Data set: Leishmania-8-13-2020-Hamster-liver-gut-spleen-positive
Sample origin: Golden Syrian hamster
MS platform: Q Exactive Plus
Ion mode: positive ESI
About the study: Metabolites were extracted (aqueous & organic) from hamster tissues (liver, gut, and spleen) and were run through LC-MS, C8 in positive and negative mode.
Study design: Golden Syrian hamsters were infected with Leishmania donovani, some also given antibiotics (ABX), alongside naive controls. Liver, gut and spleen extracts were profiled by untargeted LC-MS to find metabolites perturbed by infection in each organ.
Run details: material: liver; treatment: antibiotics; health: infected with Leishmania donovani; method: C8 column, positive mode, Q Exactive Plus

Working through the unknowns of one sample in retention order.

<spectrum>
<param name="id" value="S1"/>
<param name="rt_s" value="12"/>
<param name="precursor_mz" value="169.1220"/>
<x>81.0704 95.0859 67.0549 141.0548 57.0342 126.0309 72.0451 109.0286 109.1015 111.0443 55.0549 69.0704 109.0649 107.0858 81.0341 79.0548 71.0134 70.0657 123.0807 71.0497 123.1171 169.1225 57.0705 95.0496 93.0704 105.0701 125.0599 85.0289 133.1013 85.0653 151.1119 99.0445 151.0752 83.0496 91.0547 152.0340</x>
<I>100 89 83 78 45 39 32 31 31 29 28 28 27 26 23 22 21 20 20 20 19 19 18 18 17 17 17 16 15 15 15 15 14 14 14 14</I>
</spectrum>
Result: Mass differences fit 2 H2O to 133.1013, CH2O2 to 123.1171, C2H6O to 123.0807, C2H4O2 to 109.1015. Low-mass fragments fit 123.1171 C9H15+, 109.1015 C8H13+, 107.0858 C8H11+, 99.0445 C5H7O2+, 95.0859 C7H11+, 95.0496 C6H7O+, 93.0704 C7H9+, 85.0653 C5H9O+, 85.0289 C4H5O2+, 83.0496 C5H7O+, 81.0704 C6H9+, 81.0341 C5H5O+, 79.0548 C6H7+, 71.0497 C4H7O+, 71.0134 C3H3O2+, 69.0704 C5H9+, 67.0549 C5H7+, 57.0705 C4H9+, 57.0342 C3H5O+, 55.0549 C4H7+. No confident formula. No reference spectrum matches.

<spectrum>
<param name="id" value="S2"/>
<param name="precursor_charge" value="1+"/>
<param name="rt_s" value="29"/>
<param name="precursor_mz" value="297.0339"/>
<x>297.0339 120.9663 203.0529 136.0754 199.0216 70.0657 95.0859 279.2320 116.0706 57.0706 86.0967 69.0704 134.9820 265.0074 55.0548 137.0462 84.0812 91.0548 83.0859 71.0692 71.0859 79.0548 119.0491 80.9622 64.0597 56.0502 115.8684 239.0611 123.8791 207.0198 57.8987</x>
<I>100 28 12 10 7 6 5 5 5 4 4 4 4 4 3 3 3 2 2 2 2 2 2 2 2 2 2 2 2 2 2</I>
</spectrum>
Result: Mass differences fit C6H10O5 to 134.9820. Low-mass fragments fit 95.0859 C7H11+, 91.0548 C7H7+, 86.0967 C5H12N+, 84.0812 C5H10N+, 83.0859 C6H11+, 79.0548 C6H7+, 71.0859 C5H11+, 70.0657 C4H8N+, 69.0704 C5H9+, 57.0706 C4H9+, 56.0502 C3H6N+, 55.0548 C4H7+. No confident formula. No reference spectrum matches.

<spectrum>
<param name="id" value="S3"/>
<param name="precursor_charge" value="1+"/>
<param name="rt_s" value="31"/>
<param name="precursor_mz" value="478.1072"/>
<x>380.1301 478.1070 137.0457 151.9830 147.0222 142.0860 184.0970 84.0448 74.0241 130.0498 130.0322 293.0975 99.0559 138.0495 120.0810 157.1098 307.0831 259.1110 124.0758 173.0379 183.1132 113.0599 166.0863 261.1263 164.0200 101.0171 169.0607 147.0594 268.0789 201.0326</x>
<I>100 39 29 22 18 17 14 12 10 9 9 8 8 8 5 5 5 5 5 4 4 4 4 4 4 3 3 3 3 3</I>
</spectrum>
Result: Low-mass fragments fit 130.0498 C5H8NO3+, 99.0559 C4H7N2O+, 84.0448 C4H6NO+, 74.0241 C2H4NO2+. No confident formula. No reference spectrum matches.

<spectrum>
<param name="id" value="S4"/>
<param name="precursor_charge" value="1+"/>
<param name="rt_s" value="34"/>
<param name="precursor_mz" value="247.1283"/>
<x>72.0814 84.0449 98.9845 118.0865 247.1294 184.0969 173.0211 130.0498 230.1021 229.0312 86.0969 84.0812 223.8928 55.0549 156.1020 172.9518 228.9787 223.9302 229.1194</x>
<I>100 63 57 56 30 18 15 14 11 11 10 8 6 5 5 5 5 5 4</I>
<ann>"C4H10N+ (loss of C6H9NO5)" "C4H6NO+ (loss of C6H13NO4)" "" "C5H12NO2+ (loss of C5H7NO3)" "C10H19N2O5+ (precursor)" "C9H14NO3+ (loss of CH5NO2)" "" "C5H8NO3+ (loss of C5H11NO2)" "C10H16NO5+ (loss of NH3)" "" "C5H12N+ (loss of C5H7NO5)" "C5H10N+ (loss of C5H9NO5)" "" "C4H7+ (loss of C6H12N2O5)" "C8H14NO2+ (loss of C2H5NO3)" "" "" "" ""</ann>
</spectrum>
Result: Tentatively gamma-glutamylvaline, CC(C)C(NC(=O)CCC(N)C(=O)O)C(=O)O (C10H18N2O5, [M+H]+). Likely class: Carboxylic acids and derivatives. (p = 0.67).
Chance of each structure for C10H18N2O5 [M+H]+: gamma-glutamylvaline, CC(C)C(NC(=O)CCC(N)C(=O)O)C(=O)O (0.67); 2-amino-5-[[(1S)-1-carboxybutyl]amino]-5-oxopentanoic acid, CCCC(NC(=O)CCC(N)C(=O)O)C(=O)O (0.04); something else (0.29)

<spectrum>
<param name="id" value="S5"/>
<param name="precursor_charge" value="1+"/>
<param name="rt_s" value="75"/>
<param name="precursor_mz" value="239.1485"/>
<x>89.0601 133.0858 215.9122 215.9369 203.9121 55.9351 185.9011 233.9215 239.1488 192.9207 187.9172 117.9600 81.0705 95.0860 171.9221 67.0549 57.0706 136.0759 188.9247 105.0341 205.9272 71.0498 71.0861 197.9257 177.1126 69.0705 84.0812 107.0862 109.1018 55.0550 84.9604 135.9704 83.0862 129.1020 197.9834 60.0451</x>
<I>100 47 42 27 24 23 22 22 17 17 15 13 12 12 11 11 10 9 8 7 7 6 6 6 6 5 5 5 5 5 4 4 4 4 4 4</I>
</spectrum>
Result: [M+H]+ of C10H22O6, probably pentaethylene glycol, OCCOCCOCCOCCOCCO. Some main peaks are unassigned, so the spectrum may be mixed.

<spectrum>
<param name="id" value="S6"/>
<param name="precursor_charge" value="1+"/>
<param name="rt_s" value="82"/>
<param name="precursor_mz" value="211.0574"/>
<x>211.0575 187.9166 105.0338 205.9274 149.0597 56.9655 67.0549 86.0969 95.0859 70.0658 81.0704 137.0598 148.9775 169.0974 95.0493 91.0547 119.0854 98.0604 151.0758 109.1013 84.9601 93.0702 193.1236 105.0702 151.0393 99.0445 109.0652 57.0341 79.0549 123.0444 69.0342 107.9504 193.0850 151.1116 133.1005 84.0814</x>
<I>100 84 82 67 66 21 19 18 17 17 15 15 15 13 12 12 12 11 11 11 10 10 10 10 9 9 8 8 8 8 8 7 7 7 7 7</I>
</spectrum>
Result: Low-mass fragments fit 109.0652 C7H9O+, 99.0445 C5H7O2+, 81.0704 C6H9+, 79.0549 C6H7+, 69.0342 C4H5O+, 67.0549 C5H7+, 57.0341 C3H5O+. No confident formula. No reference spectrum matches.

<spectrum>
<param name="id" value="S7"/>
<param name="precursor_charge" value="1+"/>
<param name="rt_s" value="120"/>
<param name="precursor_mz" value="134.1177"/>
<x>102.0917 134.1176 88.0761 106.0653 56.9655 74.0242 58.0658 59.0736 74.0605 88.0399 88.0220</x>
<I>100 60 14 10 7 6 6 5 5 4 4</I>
<ann>"C5H12NO+ (loss of CH4O)" "C6H16NO2+ (precursor)" "C4H10NO+ (loss of C2H6O)" "" "" "" "C3H8N+ (loss of C3H8O2)" "" "C3H8NO+ (loss of C3H8O)" "" ""</ann>
</spectrum>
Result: Best ion formula, uncertain: C6H16NO2+. (p = 0.74)

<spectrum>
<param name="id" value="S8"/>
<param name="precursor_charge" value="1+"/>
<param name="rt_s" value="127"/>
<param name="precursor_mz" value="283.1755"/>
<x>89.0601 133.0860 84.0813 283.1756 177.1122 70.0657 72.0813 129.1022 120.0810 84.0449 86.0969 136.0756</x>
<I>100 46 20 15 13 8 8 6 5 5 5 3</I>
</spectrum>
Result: Candidate ion formulas, none certain: C13H23N4O3+ (score 0.67, explains 94%). Top candidate: [M+H]+ of C13H22N4O3. Under C13H23N4O3+: assigned ions: 129.1022 C6H13N2O+, 120.0810 C8H10N+, 86.0969 C5H12N+, 84.0813 C5H10N+, 84.0449 C4H6NO+, 72.0813 C4H10N+, 70.0657 C4H8N+. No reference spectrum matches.

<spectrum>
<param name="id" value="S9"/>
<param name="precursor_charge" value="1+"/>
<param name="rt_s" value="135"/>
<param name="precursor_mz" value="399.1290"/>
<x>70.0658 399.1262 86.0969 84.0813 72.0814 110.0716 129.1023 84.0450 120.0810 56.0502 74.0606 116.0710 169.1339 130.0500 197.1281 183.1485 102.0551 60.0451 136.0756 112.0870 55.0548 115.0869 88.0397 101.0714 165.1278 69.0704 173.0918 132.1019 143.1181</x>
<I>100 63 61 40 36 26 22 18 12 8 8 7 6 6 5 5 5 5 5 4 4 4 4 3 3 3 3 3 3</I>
<ann>"C4H8N+" "C17H20N4NaO6+ (precursor)" "C5H12N+" "C5H10N+" "C4H10N+" "C5H8N3+" "C6H13N2O+" "C4H6NO+" "C8H10N+" "C3H6N+" "C3H8NO+" "C5H10NO2+" "C9H17N2O+" "C5H8NO3+" "C10H17N2O2+" "" "C4H8NO2+" "C2H6NO+" "C8H10NO+" "C5H10N3+" "C4H7+" "" "" "" "" "" "" "" ""</ann>
</spectrum>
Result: [M+Na]+ of C17H20N4O6, probably Riboflavin, Cc1cc2nc3c(=O)[nH]c(=O)nc-3n(CC(O)C(O)C(O)CO)c2cc1C. (p = 0.74).
Chance of each structure for C17H20N4O6 [M+Na]+: Riboflavin, Cc1cc2nc3c(=O)[nH]c(=O)nc-3n(CC(O)C(O)C(O)CO)c2cc1C (0.74); something else (0.26)

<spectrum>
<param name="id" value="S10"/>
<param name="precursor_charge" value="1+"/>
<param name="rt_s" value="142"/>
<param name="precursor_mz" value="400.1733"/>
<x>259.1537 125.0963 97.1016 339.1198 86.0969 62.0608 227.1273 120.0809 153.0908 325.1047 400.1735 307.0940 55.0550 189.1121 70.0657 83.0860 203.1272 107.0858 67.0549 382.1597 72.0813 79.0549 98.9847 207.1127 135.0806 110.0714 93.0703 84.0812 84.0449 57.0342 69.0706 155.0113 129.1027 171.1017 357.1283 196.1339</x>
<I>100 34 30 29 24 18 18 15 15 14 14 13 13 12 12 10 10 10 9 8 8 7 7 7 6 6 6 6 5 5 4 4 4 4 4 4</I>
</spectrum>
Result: Candidate ion formulas, none certain: C15H31NO9P+ (score 0.68, explains 93%). Top candidate: [M+H]+ of C15H30NO9P. Under C15H31NO9P+: assigned ions: 339.1198 C13H24O8P+, 325.1047 C12H22O8P+, 307.0940 C12H20O7P+, 259.1537 C13H23O5+, 227.1273 C12H19O4+, 189.1121 C9H17O4+, 155.0113 C3H8O5P+, 153.0908 C9H13O2+, 135.0806 C9H11O+, 125.0963 C8H13O+, 120.0809 C8H10N+, 107.0858 C8H11+, 98.9847 H4O4P+, 97.1016 C7H13+, 93.0703 C7H9+, 86.0969 C5H12N+, 84.0812 C5H10N+, 84.0449 C4H6NO+, 83.0860 C6H11+, 79.0549 C6H7+, 72.0813 C4H10N+, 70.0657 C4H8N+, 69.0706 C5H9+, 67.0549 C5H7+, 62.0608 C2H8NO+, 57.0342 C3H5O+, 55.0550 C4H7+. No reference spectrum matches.

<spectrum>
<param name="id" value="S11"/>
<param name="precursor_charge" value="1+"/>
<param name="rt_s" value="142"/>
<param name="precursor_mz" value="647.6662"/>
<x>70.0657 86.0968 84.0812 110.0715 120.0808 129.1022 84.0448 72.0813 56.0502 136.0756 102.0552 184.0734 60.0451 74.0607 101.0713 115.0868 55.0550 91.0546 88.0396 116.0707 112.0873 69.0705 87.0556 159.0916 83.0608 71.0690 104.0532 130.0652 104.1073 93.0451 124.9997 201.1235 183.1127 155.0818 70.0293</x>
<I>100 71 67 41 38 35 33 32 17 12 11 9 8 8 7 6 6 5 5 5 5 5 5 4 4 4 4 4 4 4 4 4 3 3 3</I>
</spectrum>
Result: Low-mass fragments fit 120.0808 C8H10N+, 116.0707 C5H10NO2+, 115.0868 C5H11N2O+, 112.0873 C5H10N3+, 110.0715 C5H8N3+, 102.0552 C4H8NO2+, 101.0713 C4H9N2O+, 91.0546 C7H7+, 88.0396 C3H6NO2+, 86.0968 C5H12N+, 84.0812 C5H10N+, 84.0448 C4H6NO+, 74.0607 C3H8NO+, 72.0813 C4H10N+, 70.0657 C4H8N+, 60.0451 C2H6NO+, 56.0502 C3H6N+, 55.0550 C4H7+. No confident formula. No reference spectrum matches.

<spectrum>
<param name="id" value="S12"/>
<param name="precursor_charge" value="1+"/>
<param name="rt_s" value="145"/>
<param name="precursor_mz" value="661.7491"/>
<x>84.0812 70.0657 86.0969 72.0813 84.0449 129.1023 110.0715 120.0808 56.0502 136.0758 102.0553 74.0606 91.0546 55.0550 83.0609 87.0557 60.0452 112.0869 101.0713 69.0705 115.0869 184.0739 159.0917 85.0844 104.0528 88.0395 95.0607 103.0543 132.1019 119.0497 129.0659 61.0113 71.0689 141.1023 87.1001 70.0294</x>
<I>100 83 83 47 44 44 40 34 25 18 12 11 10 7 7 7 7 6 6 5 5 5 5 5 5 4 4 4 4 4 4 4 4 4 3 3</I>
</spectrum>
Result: Low-mass fragments fit 120.0808 C8H10N+, 115.0869 C5H11N2O+, 112.0869 C5H10N3+, 110.0715 C5H8N3+, 102.0553 C4H8NO2+, 101.0713 C4H9N2O+, 91.0546 C7H7+, 87.0557 C3H7N2O+, 86.0969 C5H12N+, 84.0812 C5H10N+, 84.0449 C4H6NO+, 83.0609 C4H7N2+, 74.0606 C3H8NO+, 72.0813 C4H10N+, 70.0657 C4H8N+, 69.0705 C5H9+, 60.0452 C2H6NO+, 56.0502 C3H6N+, 55.0550 C4H7+. No confident formula. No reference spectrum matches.

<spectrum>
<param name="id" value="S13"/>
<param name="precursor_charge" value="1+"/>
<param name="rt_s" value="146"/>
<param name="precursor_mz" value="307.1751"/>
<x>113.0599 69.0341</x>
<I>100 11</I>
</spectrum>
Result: Candidate ion formulas, none certain: C14H27O7+ (score 0.52, explains 78%); C15H23N4O3+ (score 0.29, explains 100%). Top candidate: [M+H]+ of C14H26O7. Under C14H27O7+: fragment formulas: 113.0599 C6H9O2+, 69.0341 C4H5O+. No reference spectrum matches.

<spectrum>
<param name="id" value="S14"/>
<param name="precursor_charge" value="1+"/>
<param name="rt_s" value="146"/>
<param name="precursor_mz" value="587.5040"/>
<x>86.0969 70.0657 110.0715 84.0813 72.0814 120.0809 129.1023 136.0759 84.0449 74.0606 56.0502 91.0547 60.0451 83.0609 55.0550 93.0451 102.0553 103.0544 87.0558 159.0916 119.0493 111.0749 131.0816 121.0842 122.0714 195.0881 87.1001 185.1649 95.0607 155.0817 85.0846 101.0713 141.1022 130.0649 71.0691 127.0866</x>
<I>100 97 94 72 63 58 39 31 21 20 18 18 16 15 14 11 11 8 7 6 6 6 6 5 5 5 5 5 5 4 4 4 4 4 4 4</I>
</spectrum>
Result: Low-mass fragments fit 159.0916 C10H11N2+, 131.0816 C5H11N2O2+, 122.0714 C6H8N3+, 120.0809 C8H10N+, 110.0715 C5H8N3+, 103.0544 C8H7+, 102.0553 C4H8NO2+, 93.0451 C5H5N2+, 91.0547 C7H7+, 87.0558 C3H7N2O+, 86.0969 C5H12N+, 84.0813 C5H10N+, 84.0449 C4H6NO+, 83.0609 C4H7N2+, 74.0606 C3H8NO+, 72.0814 C4H10N+, 70.0657 C4H8N+, 60.0451 C2H6NO+, 56.0502 C3H6N+, 55.0550 C4H7+. No confident formula. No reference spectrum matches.

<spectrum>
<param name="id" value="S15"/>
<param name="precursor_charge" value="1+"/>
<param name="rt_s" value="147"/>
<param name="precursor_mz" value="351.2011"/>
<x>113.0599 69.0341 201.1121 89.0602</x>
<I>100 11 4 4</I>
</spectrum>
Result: Candidate ion formulas, none certain: C16H31O8+ (score 0.84, explains 96%). Top candidate: [M+H]+ of C16H30O8. Under C16H31O8+: fragments: 201.1121 C10H17O4+, 113.0599 C6H9O2+, 69.0341 C4H5O+. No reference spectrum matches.

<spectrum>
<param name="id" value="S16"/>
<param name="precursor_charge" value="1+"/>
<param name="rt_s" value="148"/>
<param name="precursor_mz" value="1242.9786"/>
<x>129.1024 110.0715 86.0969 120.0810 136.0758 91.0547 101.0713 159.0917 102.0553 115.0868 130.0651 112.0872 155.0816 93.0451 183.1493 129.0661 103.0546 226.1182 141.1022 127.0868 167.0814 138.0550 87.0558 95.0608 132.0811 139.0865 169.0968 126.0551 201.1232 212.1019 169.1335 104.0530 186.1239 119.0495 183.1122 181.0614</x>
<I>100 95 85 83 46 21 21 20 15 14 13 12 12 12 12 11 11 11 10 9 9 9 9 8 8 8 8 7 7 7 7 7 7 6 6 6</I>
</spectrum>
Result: Low-mass fragments fit 159.0917 C10H11N2+, 132.0811 C9H10N+, 130.0651 C9H8N+, 129.0661 C5H9N2O2+, 120.0810 C8H10N+, 115.0868 C5H11N2O+, 112.0872 C5H10N3+, 110.0715 C5H8N3+, 103.0546 C8H7+, 102.0553 C4H8NO2+, 101.0713 C4H9N2O+, 95.0608 C5H7N2+, 93.0451 C5H5N2+, 91.0547 C7H7+, 87.0558 C3H7N2O+, 86.0969 C5H12N+. No confident formula. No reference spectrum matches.
